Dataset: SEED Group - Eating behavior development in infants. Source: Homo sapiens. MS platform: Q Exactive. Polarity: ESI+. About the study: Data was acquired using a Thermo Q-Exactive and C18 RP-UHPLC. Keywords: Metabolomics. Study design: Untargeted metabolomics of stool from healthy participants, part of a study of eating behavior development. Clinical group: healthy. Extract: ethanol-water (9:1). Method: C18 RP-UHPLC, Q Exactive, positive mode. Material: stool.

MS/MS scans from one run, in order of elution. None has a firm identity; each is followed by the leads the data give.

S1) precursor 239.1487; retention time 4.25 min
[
  x=59.050 y=79 = C3H7O+
  x=89.060 y=36 = C4H9O2+
  x=105.034 y=100 = C7H5O+
  x=133.086 y=14
  x=163.075 y=81
  x=164.079 y=6
]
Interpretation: Tentatively pentaethylene glycol, OCCOCCOCCOCCOCCO (C10H22O6, [M+H]+). Likely class: Organooxygen compounds.
Chance of each structure for C10H22O6 [M+H]+: pentaethylene glycol, OCCOCCOCCOCCOCCO (0.53) | something else (0.47)

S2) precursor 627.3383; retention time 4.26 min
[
  x=55.055 y=12 = C4H7+
  x=83.086 y=30 = C6H11+
  x=87.044 y=5 = C4H7O2+
  x=89.060 y=21
  x=126.091 y=96 = C7H12NO+
  x=133.086 y=11
  x=138.091 y=5 = C8H12NO+
  x=150.091 y=17 = C9H12NO+
  x=166.086 y=93 = C9H12NO2+
  x=167.090 y=4
  x=168.102 y=5 = C9H14NO2+
  x=184.097 y=100 = C9H14NO3+
  x=275.174 y=7
  x=291.170 y=60 = C16H23N2O3+
  x=292.173 y=5
  x=293.186 y=6 = C16H25N2O3+
  x=309.180 y=20 = C16H25N2O4+
  x=447.348 y=4
]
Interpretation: Ion C33H47N4O8+, likely [M+H]+ of C33H46N4O8; structure open. Likely class: Tetrapyrroles and derivatives.

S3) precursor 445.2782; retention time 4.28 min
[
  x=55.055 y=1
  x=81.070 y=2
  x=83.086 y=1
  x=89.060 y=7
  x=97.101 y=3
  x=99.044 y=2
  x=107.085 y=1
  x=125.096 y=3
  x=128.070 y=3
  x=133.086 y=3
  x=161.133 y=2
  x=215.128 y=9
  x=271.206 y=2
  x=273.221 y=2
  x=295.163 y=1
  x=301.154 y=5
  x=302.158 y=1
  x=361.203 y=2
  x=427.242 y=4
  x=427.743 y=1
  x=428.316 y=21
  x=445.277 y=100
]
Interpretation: Composition C21H42NaO8+; not identified further. Another ion of the same compound would help confirm this.

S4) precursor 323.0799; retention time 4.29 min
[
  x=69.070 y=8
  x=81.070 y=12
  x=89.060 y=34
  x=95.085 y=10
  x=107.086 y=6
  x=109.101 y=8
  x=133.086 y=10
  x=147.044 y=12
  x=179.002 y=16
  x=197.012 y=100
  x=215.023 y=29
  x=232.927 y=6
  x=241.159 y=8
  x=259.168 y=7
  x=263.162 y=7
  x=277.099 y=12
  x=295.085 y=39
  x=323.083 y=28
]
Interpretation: Losses from the precursor: CO to 295.085. Fragments with one fitting formula: 109.101 C8H13+, 107.086 C8H11+, 95.085 C7H11+, 89.060 C4H9O2+, 81.070 C6H9+, 69.070 C5H9+. No formula scored well. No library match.

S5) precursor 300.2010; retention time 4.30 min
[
  x=81.070 y=8 = C6H9+
  x=84.081 y=6
  x=89.060 y=100 = C4H9O2+
  x=95.086 y=5 = C7H11+
  x=109.101 y=4 = C8H13+
  x=123.117 y=5 = C9H15+
  x=133.086 y=53
  x=177.112 y=15
  x=204.934 y=12
  x=222.944 y=6
  x=236.922 y=6
  x=276.954 y=5
  x=283.175 y=38 = C12H27O7+ (NH3 lost)
]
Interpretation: [M+NH4]+ of C12H26O7, probably Hexaethylene glycol, OCCOCCOCCOCCOCCOCCO. Likely class: Organooxygen compounds.
Chance of each structure for C12H26O7 [M+NH4]+: Hexaethylene glycol, OCCOCCOCCOCCOCCOCCO (0.87) | something else (0.13)

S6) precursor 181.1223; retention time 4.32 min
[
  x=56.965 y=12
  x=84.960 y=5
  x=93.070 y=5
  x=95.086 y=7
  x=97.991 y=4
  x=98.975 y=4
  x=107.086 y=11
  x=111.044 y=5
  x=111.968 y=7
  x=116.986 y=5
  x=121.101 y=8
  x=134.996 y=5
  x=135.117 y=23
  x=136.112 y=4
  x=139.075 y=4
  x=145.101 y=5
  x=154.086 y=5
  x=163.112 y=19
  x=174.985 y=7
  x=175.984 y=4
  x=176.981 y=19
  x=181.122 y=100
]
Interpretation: [M+H]+ of C11H16O2; a weak lead is Dihydroactinidiolide, CC1(C)CCCC2(C)OC(=O)C=C12 or something close to it.

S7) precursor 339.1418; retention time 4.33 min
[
  x=55.055 y=7 = C4H7+
  x=83.086 y=11 = C6H11+
  x=109.101 y=6 = C8H13+
  x=126.091 y=13
  x=131.049 y=12 = C9H7O+
  x=137.096 y=8 = C9H13O+
  x=145.028 y=27 = C9H5O2+
  x=147.044 y=97 = C9H7O2+
  x=151.039 y=5 = C8H7O3+
  x=151.076 y=9 = C9H11O2+
  x=161.060 y=6 = C10H9O2+
  x=171.138 y=9 = C10H19O2+
  x=175.076 y=7 = C11H11O2+
  x=177.055 y=100 = C10H9O3+
  x=219.099 y=34 = C11H16NaO3+
  x=223.075 y=20
  x=255.101 y=65
  x=256.105 y=6
  x=279.120 y=77 = C13H20NaO5+ (C2H4O2 lost)
  x=279.156 y=17
  x=280.124 y=5
  x=339.140 y=24 = precursor
]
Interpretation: Ion C15H24NaO7+, likely [M+Na]+ of C15H24O7; structure open. This scan alone may not settle the call.
Chance of each structure for C15H24O7 [M+Na]+: CC(=O)OC(C)C1OC(OC(C)=O)C(C)C(OC(C)=O)C1C (0.07) | CC(=O)OC(C)C1OC(OC(C)=O)C(OC(C)=O)C(C)C1C (0.04) | CC(=O)OC1OC(C(C)C)C(C)C(OC(C)=O)C1OC(C)=O (0.04) | something else (0.85)

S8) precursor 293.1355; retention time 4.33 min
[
  x=71.049 y=4 = C4H7O+
  x=81.070 y=10 = C6H9+
  x=93.070 y=7 = C7H9+
  x=95.086 y=4 = C7H11+
  x=107.086 y=10 = C8H11+
  x=109.101 y=4 = C8H13+
  x=133.101 y=7
  x=140.038 y=7
  x=151.112 y=26 = C10H15O+
  x=173.094 y=5 = C10H14NaO+
  x=211.133 y=12 = C12H19O3+ (C2H3NaO2 lost)
  x=233.115 y=100 = C12H18NaO3+ (C2H4O2 lost)
  x=234.118 y=4
  x=293.136 y=95 = precursor
]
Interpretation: Best ion formula, uncertain: C14H22NaO5+.

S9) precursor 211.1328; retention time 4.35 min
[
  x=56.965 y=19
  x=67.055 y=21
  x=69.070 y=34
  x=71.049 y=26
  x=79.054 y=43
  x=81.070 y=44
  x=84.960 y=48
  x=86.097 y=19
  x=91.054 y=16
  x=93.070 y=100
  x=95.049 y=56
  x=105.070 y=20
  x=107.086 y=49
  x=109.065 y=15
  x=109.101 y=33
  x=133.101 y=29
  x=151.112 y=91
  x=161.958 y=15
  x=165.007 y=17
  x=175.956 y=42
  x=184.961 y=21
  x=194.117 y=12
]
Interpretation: Losses from the precursor: C2H4O2 to 151.112. Fragments with one fitting formula: 151.112 C10H15O+, 109.101 C8H13+, 109.065 C7H9O+, 107.086 C8H11+, 105.070 C8H9+, 95.049 C6H7O+, 93.070 C7H9+, 91.054 C7H7+, 86.097 C5H12N+, 81.070 C6H9+, 79.054 C6H7+, 71.049 C4H7O+, 69.070 C5H9+, 67.055 C5H7+. No formula scored well. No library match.

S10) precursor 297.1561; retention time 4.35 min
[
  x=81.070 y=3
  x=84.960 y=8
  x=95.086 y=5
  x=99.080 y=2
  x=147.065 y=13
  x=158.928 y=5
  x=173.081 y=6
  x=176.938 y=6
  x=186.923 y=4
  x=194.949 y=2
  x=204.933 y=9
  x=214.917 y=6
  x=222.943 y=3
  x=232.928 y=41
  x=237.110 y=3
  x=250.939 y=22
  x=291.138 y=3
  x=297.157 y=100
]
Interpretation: Fragments with one fitting formula: 95.086 C7H11+, 81.070 C6H9+. No formula scored well. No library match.

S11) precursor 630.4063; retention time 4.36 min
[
  x=73.029 y=6 = C3H5O2+
  x=89.060 y=24 = C4H9O2+
  x=109.101 y=7 = C8H13+
  x=133.086 y=13
  x=199.133 y=100 = C11H19O3+
  x=200.136 y=5
]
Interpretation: Best ion formula, uncertain: C29H60NO13+.

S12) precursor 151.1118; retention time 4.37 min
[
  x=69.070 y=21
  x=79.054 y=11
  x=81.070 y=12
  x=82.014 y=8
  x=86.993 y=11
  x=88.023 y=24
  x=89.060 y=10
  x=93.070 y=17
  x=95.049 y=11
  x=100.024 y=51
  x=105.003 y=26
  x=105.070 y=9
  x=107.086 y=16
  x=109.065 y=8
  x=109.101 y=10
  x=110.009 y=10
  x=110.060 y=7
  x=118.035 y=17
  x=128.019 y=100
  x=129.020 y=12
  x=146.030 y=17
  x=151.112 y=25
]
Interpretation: Composition C10H15O+; not identified further. Much of the strong signal is not assigned to this ion.

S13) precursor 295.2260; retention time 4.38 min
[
  x=67.055 y=27 = C5H7+
  x=71.086 y=31 = C5H11+
  x=79.054 y=15 = C6H7+
  x=81.070 y=30 = C6H9+
  x=83.086 y=18 = C6H11+
  x=93.070 y=24 = C7H9+
  x=95.085 y=22 = C7H11+
  x=97.101 y=20 = C7H13+
  x=99.080 y=26 = C6H11O+
  x=107.086 y=21 = C8H11+
  x=109.101 y=17 = C8H13+
  x=111.080 y=15 = C7H11O+
  x=121.101 y=16 = C9H13+
  x=125.096 y=22 = C8H13O+
  x=133.101 y=14
  x=135.117 y=14 = C10H15+
  x=147.117 y=14 = C11H15+
  x=151.112 y=25 = C10H15O+
  x=161.133 y=14 = C12H17+
  x=277.216 y=55 = C18H29O2+ (H2O lost)
  x=291.138 y=100
  x=295.226 y=17 = precursor
]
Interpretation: Composition C18H31O3+; not identified further. Likely class: Fatty Acyls.

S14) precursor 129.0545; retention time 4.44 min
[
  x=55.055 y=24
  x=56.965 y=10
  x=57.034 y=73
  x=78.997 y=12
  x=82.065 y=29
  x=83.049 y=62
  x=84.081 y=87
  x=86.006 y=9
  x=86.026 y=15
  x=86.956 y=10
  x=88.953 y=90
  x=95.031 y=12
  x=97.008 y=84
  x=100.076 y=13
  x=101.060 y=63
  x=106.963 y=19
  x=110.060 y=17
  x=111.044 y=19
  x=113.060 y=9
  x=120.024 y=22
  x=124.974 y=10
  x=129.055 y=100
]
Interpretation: Losses from the precursor: H2O to 111.044, CO to 101.060, CH2O2 to 83.049, C2H2O3 to 55.055. Fragments with one fitting formula: 113.060 C6H9O2+, 111.044 C6H7O2+, 101.060 C5H9O2+, 83.049 C5H7O+, 57.034 C3H5O+, 55.055 C4H7+. No formula scored well. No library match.

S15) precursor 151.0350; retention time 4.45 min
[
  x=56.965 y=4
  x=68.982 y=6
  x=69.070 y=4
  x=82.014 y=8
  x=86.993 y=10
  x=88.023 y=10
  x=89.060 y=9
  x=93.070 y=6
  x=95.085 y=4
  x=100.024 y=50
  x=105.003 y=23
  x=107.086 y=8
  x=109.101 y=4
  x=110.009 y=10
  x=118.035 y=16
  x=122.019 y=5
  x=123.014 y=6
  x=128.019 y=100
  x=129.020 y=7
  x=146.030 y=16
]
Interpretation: Likely magnesium adduct ion: MgC5H7N2O2+.

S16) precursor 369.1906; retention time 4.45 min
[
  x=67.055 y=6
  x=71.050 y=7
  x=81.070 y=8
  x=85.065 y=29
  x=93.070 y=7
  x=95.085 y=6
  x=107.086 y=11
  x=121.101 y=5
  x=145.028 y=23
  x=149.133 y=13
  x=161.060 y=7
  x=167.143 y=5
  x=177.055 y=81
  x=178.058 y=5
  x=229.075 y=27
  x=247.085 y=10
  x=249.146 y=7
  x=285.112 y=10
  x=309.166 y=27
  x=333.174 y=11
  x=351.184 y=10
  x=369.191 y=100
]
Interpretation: Fragments with one fitting formula: 167.143 C11H19O+, 149.133 C11H17+, 121.101 C9H13+, 107.086 C8H11+, 95.085 C7H11+, 93.070 C7H9+, 85.065 C5H9O+, 81.070 C6H9+, 71.050 C4H7O+, 67.055 C5H7+. No formula scored well. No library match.

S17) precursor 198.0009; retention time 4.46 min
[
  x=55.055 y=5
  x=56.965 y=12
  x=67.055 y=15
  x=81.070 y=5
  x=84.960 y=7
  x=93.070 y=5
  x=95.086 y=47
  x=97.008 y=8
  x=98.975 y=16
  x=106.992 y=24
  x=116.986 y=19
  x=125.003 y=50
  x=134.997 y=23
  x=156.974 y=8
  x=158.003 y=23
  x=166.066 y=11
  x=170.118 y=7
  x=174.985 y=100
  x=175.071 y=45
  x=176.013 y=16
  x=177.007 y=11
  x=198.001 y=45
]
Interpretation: Likely calcium adduct ion: CaC5H8N3OS+.

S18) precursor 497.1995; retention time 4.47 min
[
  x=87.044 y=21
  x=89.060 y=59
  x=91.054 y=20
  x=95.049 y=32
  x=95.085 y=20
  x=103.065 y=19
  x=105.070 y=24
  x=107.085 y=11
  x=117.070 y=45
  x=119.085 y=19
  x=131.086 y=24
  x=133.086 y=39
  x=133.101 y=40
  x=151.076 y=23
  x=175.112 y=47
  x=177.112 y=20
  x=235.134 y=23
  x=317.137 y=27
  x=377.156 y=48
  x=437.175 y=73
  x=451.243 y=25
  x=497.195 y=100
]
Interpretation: Losses from the precursor: C6H12O6 to 317.137. Fragments with one fitting formula: 131.086 C10H11+, 119.085 C9H11+, 117.070 C9H9+, 107.085 C8H11+, 105.070 C8H9+, 95.085 C7H11+, 91.054 C7H7+, 89.060 C4H9O2+, 87.044 C4H7O2+. No formula scored well. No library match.

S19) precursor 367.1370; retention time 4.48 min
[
  x=81.070 y=27 = C6H9+
  x=83.086 y=13 = C6H11+
  x=85.065 y=11 = C5H9O+
  x=93.070 y=13 = C7H9+
  x=95.086 y=29 = C7H11+
  x=105.070 y=32 = C8H9+
  x=107.086 y=16 = C8H11+
  x=119.086 y=10 = C9H11+
  x=121.101 y=12 = C9H13+
  x=123.080 y=53 = C8H11O+
  x=147.117 y=15 = C11H15+
  x=165.128 y=14 = C11H17O+
  x=247.095 y=17 = C12H16NaO4+
  x=247.130 y=10 = C13H20NaO3+
  x=247.167 y=18
  x=303.089 y=10
  x=305.127 y=10
  x=307.115 y=77 = C14H20NaO6+ (C2H4O2 lost)
  x=307.151 y=100
  x=307.188 y=40
  x=321.122 y=12
  x=367.135 y=56 = precursor
]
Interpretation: Ion C16H24NaO8+, likely [M+Na]+ of C16H24O8; structure open.
Chance of each structure for C16H24O8 [M+Na]+: CC(=O)OC1C(C)C(C)C(OC(C)=O)C(OC(C)=O)C1OC(C)=O (0.20) | [(2R,3S)-2,3,5-triacetyloxyoct-7-enyl] acetate, C=CCC(CC(OC(C)=O)C(COC(C)=O)OC(C)=O)OC(C)=O (0.05) | (2,3,4-triacetyloxy-5-methylcyclohexyl)methyl acetate, CC(=O)OCC1CC(C)C(OC(C)=O)C(OC(C)=O)C1OC(C)=O (0.03) | something else (0.72)

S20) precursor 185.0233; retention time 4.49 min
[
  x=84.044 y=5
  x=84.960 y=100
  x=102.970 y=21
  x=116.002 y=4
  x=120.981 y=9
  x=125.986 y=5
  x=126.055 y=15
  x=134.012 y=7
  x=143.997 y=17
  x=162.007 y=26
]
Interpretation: Likely calcium adduct ion: CaC5H9N2O3+.

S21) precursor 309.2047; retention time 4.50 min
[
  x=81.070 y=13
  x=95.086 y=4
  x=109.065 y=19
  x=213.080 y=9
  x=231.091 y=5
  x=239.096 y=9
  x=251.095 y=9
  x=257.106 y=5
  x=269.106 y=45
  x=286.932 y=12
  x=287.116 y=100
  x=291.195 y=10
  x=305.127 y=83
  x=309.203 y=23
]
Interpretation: Best ion formula, uncertain: C18H29O4+. This scan alone may not settle the call. Much of the strong signal is not assigned to this ion.

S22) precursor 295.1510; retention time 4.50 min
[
  x=71.049 y=22 = C4H7O+
  x=81.070 y=3 = C6H9+
  x=83.086 y=4 = C6H11+
  x=93.070 y=5 = C7H9+
  x=95.086 y=16 = C7H11+
  x=107.086 y=7 = C8H11+
  x=109.101 y=3 = C8H13+
  x=135.117 y=19 = C10H15+
  x=153.127 y=24 = C10H17O+
  x=175.109 y=6 = C10H16NaO+
  x=178.086 y=3
  x=213.149 y=2 = C12H21O3+ (C2H3NaO2 lost)
  x=235.131 y=47 = C12H20NaO3+ (C2H4O2 lost)
  x=236.134 y=3
  x=291.138 y=4
  x=295.151 y=100 = precursor
]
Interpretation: Ion C14H24NaO5+, likely [M+Na]+ of C14H24O5; structure open. This scan alone may not settle the call.
